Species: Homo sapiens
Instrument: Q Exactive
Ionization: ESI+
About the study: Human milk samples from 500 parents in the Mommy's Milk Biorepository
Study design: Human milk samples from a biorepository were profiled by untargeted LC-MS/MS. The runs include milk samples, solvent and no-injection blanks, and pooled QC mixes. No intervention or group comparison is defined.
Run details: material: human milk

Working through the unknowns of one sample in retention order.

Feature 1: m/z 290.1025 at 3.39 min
x=55.9244 y=21 / x=67.9791 y=29 / x=76.0342 y=21 / x=82.0414 y=25 / x=85.0285 y=53 C4H5O2+ / x=87.8680 y=23 / x=96.9734 y=27 / x=115.0543 y=64 C9H7+ / x=129.0549 y=169 C6H9O3+ / x=143.0493 y=77 C10H7O+ / x=149.1646 y=23 / x=160.0576 y=26 / x=171.0444 y=63 C11H7O2+ / x=173.0597 y=38 / x=201.0547 y=999 C12H9O3+ (C3H7NO2 lost) / x=201.1128 y=25 / x=202.0582 y=145 / x=203.0853 y=24
Ion formula C15H16NO5+; adduct and structure open. Likely class: Carboxylic acids and derivatives. A better scan would help confirm this. Confidence 0.97.

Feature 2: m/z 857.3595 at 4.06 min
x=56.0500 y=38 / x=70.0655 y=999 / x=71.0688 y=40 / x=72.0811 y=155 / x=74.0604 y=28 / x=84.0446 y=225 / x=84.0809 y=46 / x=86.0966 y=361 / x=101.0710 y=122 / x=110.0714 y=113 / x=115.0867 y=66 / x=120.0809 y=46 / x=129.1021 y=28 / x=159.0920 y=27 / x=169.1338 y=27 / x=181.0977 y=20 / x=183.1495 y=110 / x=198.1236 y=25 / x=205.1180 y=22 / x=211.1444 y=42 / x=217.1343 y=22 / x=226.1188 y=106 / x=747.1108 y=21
By mass alone: 115.0867 C5H11N2O+, 110.0714 C5H8N3+, 101.0710 C4H9N2O+, 86.0966 C5H12N+, 84.0446 C4H6NO+, 72.0811 C4H10N+, 70.0655 C4H8N+. Commonly read as 86.0966 (leucine or isoleucine immonium), 84.0446 (glutamate or glutamine fragment), 70.0655 (proline immonium), though other structures fit.

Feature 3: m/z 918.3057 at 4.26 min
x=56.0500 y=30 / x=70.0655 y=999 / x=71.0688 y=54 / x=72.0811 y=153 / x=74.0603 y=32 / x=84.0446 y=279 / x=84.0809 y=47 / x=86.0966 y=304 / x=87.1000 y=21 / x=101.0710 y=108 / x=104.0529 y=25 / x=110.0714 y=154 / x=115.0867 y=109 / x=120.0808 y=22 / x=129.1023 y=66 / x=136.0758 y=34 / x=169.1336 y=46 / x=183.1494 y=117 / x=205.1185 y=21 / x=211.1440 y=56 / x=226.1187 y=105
By mass alone: 129.1023 C6H13N2O+, 115.0867 C5H11N2O+, 110.0714 C5H8N3+, 101.0710 C4H9N2O+, 86.0966 C5H12N+, 84.0446 C4H6NO+, 72.0811 C4H10N+, 70.0655 C4H8N+. Commonly read as 110.0714 (histidine immonium), 86.0966 (leucine or isoleucine immonium), 84.0446 (glutamate or glutamine fragment), though other structures fit.
